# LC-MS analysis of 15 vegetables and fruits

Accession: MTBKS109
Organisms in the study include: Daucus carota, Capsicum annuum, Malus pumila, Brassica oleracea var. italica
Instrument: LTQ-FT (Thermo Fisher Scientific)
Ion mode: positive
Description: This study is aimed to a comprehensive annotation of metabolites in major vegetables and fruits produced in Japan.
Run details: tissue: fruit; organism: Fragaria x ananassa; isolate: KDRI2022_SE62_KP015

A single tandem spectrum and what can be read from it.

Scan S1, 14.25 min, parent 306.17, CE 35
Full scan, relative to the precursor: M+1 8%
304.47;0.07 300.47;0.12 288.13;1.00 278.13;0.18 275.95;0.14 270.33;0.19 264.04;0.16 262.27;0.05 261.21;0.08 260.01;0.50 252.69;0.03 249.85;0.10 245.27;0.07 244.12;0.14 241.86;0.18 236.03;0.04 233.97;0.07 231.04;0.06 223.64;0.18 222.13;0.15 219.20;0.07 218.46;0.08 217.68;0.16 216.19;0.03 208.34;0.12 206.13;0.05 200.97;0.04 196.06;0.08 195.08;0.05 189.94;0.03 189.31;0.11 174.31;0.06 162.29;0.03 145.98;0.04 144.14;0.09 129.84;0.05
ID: Tentative composition C12H24N3O6+. This spectrum alone may not be enough to confirm it.
